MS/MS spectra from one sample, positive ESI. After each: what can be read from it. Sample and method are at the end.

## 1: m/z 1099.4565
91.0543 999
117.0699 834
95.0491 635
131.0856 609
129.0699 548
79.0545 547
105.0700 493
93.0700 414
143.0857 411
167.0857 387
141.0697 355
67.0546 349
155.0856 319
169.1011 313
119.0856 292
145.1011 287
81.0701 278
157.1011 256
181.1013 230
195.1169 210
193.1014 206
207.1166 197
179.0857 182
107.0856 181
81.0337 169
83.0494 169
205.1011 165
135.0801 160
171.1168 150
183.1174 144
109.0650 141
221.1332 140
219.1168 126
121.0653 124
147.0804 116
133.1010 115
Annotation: Fragments with one fitting formula: 131.0856 C10H11+, 129.0699 C10H9+, 117.0699 C9H9+, 95.0491 C6H7O+, 91.0543 C7H7+. Observed at 3.8 min.

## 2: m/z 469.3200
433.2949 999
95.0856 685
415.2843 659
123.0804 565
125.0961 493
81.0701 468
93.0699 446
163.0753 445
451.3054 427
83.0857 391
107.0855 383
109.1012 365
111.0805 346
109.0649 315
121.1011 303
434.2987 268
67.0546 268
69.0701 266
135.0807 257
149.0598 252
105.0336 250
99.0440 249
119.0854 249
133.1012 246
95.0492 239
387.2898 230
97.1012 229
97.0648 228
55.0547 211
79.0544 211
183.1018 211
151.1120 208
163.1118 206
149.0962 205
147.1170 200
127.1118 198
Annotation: Likely formula C23H48O7S ([M+H]+, ion C23H49O7S+). This scan alone may not settle the call. Observed at 3.9 min.
Chance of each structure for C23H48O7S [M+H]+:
  OCCOCCOCCOCCOCCOCCOCCCCCCCCCCCS (30%)
  CCCCCCCCCCC(S)OCCOCCOCCOCCOCCOCCO (3%)
  not listed (67%)

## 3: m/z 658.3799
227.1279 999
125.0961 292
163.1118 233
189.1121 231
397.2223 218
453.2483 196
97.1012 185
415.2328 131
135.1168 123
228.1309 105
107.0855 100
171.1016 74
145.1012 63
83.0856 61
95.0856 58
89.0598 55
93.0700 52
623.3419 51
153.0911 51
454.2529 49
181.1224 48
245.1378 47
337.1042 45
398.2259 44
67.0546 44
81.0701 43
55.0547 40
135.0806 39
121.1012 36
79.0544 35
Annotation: Likely formula C33H52O12 ([M+NH4]+, ion C33H56NO12+). This scan alone may not settle the call. Observed at 3.9 min.

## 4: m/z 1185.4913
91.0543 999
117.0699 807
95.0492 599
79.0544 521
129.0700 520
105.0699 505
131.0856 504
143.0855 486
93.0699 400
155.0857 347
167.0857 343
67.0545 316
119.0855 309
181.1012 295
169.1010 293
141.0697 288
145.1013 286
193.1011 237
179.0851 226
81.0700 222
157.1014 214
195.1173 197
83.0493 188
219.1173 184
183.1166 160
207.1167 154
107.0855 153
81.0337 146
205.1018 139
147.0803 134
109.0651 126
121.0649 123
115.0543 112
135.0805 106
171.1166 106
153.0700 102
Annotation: Fragments with one fitting formula: 129.0700 C10H9+, 117.0699 C9H9+, 95.0492 C6H7O+, 91.0543 C7H7+, 79.0544 C6H7+. Observed at 3.9 min.

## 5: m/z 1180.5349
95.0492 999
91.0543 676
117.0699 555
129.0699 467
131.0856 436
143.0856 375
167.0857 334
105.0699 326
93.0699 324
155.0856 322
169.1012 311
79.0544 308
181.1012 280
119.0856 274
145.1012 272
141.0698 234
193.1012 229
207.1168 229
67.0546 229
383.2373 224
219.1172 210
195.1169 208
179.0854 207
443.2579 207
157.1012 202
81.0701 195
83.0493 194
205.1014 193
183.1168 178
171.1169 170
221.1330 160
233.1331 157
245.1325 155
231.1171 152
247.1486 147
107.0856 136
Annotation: Fragments with one fitting formula: 131.0856 C10H11+, 129.0699 C10H9+, 117.0699 C9H9+, 95.0492 C6H7O+, 91.0543 C7H7+. Observed at 3.9 min.

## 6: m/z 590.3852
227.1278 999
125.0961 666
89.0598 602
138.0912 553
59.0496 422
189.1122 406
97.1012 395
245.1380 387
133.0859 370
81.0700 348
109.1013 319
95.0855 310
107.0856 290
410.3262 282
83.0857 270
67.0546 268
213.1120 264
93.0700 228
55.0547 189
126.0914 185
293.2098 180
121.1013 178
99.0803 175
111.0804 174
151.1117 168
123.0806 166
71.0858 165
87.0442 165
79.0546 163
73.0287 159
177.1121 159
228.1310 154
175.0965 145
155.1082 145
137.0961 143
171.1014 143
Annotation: Fragments with one fitting formula: 138.0912 C8H12NO+, 125.0961 C8H13O+, 97.1012 C7H13+, 89.0598 C4H9O2+, 59.0496 C3H7O+. Observed at 3.9 min.

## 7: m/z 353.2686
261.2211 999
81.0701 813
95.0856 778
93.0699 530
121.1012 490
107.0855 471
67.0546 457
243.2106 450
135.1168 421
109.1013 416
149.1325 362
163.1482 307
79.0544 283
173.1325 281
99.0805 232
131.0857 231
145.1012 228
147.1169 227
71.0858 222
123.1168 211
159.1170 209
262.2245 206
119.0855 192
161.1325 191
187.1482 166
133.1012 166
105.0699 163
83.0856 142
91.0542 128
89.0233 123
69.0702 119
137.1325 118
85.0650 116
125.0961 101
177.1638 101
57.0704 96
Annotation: Fragments: 261.2211 C18H29O+, 121.1012 C9H13+, 107.0855 C8H11+, 95.0856 C7H11+, 93.0699 C7H9+, 81.0701 C6H9+. Tentatively the lipid MG 18:3 (C21H36O4, [M+H]+). Observed at 3.9 min.

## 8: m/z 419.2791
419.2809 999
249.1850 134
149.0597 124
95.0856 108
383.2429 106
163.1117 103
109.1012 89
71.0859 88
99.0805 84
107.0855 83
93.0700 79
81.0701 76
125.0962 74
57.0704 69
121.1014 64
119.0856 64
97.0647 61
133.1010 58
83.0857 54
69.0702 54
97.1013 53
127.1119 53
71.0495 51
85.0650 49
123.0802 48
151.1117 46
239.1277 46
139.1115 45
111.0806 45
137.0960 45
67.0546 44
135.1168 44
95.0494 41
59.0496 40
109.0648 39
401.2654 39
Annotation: Ion formula probably C25H39O5+. This scan alone may not settle the call. Observed at 3.9 min.

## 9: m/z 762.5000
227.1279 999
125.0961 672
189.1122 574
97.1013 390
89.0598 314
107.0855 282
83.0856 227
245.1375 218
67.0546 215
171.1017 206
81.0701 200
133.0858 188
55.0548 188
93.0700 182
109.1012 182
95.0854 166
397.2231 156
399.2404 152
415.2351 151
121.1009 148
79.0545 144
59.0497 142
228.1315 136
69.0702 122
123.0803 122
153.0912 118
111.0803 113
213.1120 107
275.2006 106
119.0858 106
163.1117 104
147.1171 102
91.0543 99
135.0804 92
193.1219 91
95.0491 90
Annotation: Assigned ions: 227.1279 C12H19O4+, 189.1122 C9H17O4+, 125.0961 C8H13O+, 97.1013 C7H13+. Ion formula probably C39H72NO13+. Observed at 3.9 min.

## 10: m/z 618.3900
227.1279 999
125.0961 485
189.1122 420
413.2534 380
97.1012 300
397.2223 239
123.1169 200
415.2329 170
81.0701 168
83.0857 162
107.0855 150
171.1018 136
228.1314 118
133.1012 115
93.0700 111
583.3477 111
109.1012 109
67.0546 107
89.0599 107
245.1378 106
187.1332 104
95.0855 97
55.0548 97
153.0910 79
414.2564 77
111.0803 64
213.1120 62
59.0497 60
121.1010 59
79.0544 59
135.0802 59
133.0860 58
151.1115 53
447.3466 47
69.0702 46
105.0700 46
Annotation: Fragments with one fitting formula: 125.0961 C8H13O+, 123.1169 C9H15+, 97.1012 C7H13+, 83.0857 C6H11+, 81.0701 C6H9+. Observed at 3.9 min.

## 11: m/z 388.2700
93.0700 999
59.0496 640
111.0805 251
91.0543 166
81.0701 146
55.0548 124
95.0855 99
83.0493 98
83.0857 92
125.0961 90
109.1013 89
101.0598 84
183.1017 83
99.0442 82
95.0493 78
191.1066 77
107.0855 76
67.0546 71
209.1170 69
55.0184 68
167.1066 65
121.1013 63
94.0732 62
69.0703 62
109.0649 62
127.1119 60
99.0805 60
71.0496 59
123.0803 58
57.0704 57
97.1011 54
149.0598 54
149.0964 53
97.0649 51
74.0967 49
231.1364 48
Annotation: Main product ions: 111.0805 C7H11O+, 93.0700 C7H9+, 91.0543 C7H7+, 59.0496 C3H7O+. Likely formula C20H34O6 ([M+NH4]+, ion C20H38NO6+). Observed at 3.9 min.

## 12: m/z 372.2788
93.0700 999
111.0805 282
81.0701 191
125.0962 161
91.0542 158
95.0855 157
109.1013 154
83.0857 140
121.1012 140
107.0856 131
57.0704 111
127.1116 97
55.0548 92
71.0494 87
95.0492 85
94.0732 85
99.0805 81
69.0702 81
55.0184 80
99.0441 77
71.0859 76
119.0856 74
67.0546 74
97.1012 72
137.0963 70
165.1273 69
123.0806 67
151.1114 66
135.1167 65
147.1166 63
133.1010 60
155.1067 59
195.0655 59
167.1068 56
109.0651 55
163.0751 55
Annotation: Fragments with one fitting formula: 125.0962 C8H13O+, 111.0805 C7H11O+, 93.0700 C7H9+, 91.0542 C7H7+, 81.0701 C6H9+. Observed at 4.0 min.

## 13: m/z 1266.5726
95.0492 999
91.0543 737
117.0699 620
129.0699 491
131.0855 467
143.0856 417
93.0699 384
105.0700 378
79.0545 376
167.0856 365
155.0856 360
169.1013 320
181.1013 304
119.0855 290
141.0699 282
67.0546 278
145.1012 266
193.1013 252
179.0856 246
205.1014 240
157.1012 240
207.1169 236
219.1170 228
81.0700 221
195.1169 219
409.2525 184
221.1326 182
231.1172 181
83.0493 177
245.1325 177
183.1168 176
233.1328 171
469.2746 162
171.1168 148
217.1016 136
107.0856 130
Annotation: Fragments with one fitting formula: 131.0855 C10H11+, 129.0699 C10H9+, 117.0699 C9H9+, 95.0492 C6H7O+, 91.0543 C7H7+. Observed at 4.0 min.

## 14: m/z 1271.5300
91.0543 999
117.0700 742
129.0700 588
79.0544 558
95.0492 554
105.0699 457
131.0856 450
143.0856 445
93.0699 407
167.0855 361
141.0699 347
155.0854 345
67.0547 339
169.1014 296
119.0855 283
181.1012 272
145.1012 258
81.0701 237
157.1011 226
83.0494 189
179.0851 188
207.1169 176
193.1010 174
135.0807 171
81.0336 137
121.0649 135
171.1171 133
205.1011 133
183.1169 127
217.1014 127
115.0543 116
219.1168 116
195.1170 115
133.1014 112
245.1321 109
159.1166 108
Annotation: Fragments with one fitting formula: 129.0700 C10H9+, 117.0700 C9H9+, 95.0492 C6H7O+, 91.0543 C7H7+, 79.0544 C6H7+. Observed at 4.0 min.

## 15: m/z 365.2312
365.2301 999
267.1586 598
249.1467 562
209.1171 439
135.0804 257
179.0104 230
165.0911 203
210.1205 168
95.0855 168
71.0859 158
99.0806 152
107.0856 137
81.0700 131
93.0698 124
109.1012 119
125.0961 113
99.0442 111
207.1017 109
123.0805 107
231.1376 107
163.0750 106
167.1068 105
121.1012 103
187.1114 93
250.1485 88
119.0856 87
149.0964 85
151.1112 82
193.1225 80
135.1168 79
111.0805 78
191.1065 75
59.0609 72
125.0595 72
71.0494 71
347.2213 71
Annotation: Losses from the precursor: H2O to 347.2213. Fragments with one fitting formula: 135.0804 C9H11O+, 107.0856 C8H11+, 99.0806 C6H11O+, 95.0855 C7H11+, 71.0859 C5H11+. Observed at 4.0 min.

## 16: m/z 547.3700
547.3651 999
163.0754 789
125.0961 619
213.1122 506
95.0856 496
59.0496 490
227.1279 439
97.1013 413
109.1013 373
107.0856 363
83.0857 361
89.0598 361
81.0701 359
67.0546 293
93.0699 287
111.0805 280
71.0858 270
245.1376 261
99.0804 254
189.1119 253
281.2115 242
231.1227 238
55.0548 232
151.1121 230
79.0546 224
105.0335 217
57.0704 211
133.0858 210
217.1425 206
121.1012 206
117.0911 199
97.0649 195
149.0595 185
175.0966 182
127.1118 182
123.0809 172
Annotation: Fragments with one fitting formula: 125.0961 C8H13O+, 109.1013 C8H13+, 97.1013 C7H13+, 95.0856 C7H11+, 59.0496 C3H7O+. Observed at 4.0 min.

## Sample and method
Organism or sample type: Homo sapiens
Instrument: Q Exactive
Study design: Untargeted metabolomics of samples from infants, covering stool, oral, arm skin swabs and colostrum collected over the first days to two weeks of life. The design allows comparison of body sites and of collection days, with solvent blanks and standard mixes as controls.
Time: day 5
Method: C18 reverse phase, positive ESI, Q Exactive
Extract: ethanol-water (9:1)
Material: arm skin swab
